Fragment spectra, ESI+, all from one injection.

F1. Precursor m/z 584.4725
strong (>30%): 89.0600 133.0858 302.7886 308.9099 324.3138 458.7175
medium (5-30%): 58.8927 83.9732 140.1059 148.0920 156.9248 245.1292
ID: Fragment formulas: 133.0858 C6H13O3+, 89.0600 C4H9O2+. C30H66NO9+; most likely C30H62O9 as [M+NH4]+. No structure assigned. Some main peaks are unassigned, so the spectrum may be mixed. It comes off at 322 s. Energy setting: 30.

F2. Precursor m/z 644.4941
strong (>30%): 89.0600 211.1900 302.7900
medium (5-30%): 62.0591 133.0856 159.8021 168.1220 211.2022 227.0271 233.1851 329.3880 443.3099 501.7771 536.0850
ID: Tentative composition C32H70NO11+. A better scan would help confirm this. Some main peaks are unassigned, so the spectrum may be mixed. It comes off at 323 s. Energy setting: 30.

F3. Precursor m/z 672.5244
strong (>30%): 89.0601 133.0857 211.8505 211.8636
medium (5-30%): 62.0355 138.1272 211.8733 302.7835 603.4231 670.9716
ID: No confident match or formula. It comes off at 324 s. Energy setting: 30.

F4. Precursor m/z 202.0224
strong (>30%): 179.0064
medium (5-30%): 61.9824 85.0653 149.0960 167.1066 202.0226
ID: Not annotated. The spectrum may be mixed. It comes off at 324 s. Energy setting: 30.

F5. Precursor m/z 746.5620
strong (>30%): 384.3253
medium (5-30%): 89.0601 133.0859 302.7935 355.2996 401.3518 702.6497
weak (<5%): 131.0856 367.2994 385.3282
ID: Unassigned. The spectrum may be mixed. It comes off at 325 s. Energy setting: 30.

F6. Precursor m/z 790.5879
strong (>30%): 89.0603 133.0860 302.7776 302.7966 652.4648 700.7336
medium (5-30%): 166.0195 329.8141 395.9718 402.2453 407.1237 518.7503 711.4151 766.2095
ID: Not annotated. It comes off at 325 s. Energy setting: 30.

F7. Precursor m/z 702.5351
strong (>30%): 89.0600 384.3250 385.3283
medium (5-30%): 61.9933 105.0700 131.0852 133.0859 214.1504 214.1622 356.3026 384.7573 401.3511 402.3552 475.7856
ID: No annotation. The spectrum may be mixed. It comes off at 326 s. Energy setting: 30.

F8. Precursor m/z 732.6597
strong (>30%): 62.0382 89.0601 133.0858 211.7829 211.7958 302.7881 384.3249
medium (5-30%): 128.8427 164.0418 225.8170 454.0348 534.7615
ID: Not annotated. It comes off at 326 s. Energy setting: 30.

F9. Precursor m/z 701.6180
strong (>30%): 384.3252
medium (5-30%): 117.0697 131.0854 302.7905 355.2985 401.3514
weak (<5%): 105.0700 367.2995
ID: Peaks explained: 131.0854 C10H11+, 117.0697 C9H9+. Tentative composition C44H81N2O4+. It comes off at 326 s. Energy setting: 30.
Candidates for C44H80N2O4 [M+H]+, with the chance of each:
0.32 CCCCCCC(O)CCCCCCCCCCC(=O)NCc1cccc(CNC(=O)CCCCCCCCCCC(O)CCCCCC)c1
0.68 something else

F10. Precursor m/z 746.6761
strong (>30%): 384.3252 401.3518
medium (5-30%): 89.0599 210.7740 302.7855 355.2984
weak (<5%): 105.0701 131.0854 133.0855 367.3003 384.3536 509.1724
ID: Candidate ion formulas, none certain: C46H88N3O4+ (53% of fragment height). It comes off at 326 s. Energy setting: 30.

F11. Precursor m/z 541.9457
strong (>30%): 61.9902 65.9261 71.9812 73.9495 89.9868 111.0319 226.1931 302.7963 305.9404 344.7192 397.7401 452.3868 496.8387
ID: Likely inorganic or metal-containing ion. It comes off at 326 s. Energy setting: 30.

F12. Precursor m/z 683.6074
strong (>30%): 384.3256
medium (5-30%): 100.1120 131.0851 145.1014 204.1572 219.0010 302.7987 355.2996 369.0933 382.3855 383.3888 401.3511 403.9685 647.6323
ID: Mass differences fit HCl to 647.6323. It comes off at 327 s. Energy setting: 30.

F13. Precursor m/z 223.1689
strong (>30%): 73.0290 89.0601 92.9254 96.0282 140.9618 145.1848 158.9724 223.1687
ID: Tentative composition C14H23O2+. A better scan would help confirm this. Some main peaks are unassigned, so the spectrum may be mixed. The spectrum may be mixed. It comes off at 328 s. Energy setting: 30.

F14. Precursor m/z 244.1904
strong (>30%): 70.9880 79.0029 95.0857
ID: Tentative composition C13H26NO3+. The spectrum may be mixed. It comes off at 329 s. Energy setting: 30.

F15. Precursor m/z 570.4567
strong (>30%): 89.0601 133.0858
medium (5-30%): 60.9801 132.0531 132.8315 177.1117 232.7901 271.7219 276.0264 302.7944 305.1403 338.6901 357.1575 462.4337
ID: Tentative composition C29H64NO9+. The call may need more than this one scan. It comes off at 329 s. Energy setting: 30.

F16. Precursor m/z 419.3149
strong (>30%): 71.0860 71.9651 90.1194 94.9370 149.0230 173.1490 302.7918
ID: Fragments: 149.0230 C8H5O3+, 71.0860 C5H11+. Tentative composition C26H43O4+. Some main peaks are unassigned, so the spectrum may be mixed. It comes off at 329 s. Energy setting: 30.

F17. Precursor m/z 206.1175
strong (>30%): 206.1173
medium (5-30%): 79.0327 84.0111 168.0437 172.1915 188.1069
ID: Mass differences fit H2O to 188.1069. Tentative composition C12H16NO2+. The spectrum may be mixed. It comes off at 330 s. Energy setting: 30.

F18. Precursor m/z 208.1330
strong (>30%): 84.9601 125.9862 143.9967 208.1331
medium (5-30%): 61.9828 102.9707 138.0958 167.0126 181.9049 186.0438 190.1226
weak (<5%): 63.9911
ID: Tentative composition C12H18NO2+. The call may need more than this one scan. Some main peaks are unassigned, so the spectrum may be mixed. The spectrum may be mixed. It comes off at 330 s. Energy setting: 30.

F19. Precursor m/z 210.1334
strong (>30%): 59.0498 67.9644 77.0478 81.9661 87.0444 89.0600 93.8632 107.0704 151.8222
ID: Tentative composition C8H20NO5+. The call may need more than this one scan. The spectrum may be mixed. It comes off at 330 s. Energy setting: 30.

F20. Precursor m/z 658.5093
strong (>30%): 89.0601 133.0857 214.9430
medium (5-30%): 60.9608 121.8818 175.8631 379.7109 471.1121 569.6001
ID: Fragments: 133.0857 C6H13O3+, 89.0601 C4H9O2+. Tentative composition C33H72NO11+. It comes off at 331 s. Energy setting: 30.
Candidates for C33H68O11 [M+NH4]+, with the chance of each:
0.22 C13-Alcohol-10-ethoxylate, CCCCCCCCCCCCCOCCOCCOCCOCCOCCOCCOCCOCCOCCOCCO
0.78 something else

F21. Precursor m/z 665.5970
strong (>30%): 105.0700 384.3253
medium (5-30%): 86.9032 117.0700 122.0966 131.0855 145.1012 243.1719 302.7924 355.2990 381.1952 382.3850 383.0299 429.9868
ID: Unassigned. It comes off at 331 s. Energy setting: 30.

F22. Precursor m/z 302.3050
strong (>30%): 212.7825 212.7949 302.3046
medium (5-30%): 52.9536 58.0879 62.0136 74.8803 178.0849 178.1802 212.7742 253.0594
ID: Tentative composition C18H40NO2+. Some main peaks are unassigned, so the spectrum may be mixed. The spectrum may be mixed. It comes off at 332 s. Energy setting: 30.

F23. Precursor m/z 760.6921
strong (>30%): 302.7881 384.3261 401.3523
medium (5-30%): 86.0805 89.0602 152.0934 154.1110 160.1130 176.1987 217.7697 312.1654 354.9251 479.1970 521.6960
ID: Not annotated. It comes off at 332 s. Energy setting: 30.

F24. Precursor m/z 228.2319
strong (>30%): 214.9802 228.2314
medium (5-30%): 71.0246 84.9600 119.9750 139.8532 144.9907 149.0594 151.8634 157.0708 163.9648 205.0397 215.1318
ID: Tentative composition C14H30NO+. The call may need more than this one scan. Some main peaks are unassigned, so the spectrum may be mixed. The spectrum may be mixed. It comes off at 333 s. Energy setting: 30.

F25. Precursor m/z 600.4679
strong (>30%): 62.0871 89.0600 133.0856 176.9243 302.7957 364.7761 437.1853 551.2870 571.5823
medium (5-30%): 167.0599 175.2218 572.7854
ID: [M+NH4]+ of C30H62O10: Polidocanol, CCCCCCCCCCCCOCCOCCOCCOCCOCCOCCOCCOCCOCCO, or an isomer much like it. Some main peaks are unassigned, so the spectrum may be mixed. It comes off at 333 s. Energy setting: 30.

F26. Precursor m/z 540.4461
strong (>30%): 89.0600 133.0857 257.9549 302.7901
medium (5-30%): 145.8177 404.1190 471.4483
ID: Tentative composition C28H62NO8+. It comes off at 333 s. Energy setting: 30.

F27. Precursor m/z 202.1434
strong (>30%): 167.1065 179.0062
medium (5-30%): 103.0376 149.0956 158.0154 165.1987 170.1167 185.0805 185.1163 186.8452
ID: Mass differences fit H2O + NH3 to 167.1065. Tentative composition C10H20NO3+. The call may need more than this one scan. The spectrum may be mixed. It comes off at 334 s. Energy setting: 30.

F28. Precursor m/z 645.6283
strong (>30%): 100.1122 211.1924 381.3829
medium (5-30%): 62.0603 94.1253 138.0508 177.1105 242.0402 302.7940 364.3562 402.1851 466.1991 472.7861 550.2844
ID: Fragments: 100.1122 C6H14N+, 62.0603 C2H8NO+. Tentative composition C42H81N2O2+. It comes off at 334 s. Energy setting: 30.

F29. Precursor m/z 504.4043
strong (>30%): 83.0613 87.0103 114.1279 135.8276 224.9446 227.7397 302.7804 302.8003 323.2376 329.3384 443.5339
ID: Tentative composition C31H54NO4+. A better scan would help confirm this. Some main peaks are unassigned, so the spectrum may be mixed. It comes off at 337 s. Energy setting: 30.

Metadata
MS platform: Thermo Q Exactive HF-X Orbitrap
Study design: Hep3B liver cells expressing wild type or I148M mutant PNPLA3 were grown with or without oleic acid to study effects on the cellular lipidome. The design crosses genotype with oleic acid supplementation, with three biological replicates and technical injections each.
Method: data-dependent MS2, positive mode
Run type: pooled QC
Sample: material: Hep3B Cells; chromatography: Reversed phase; Thermo Accucore C30 (150 x 2.1mm,2.6um)
Data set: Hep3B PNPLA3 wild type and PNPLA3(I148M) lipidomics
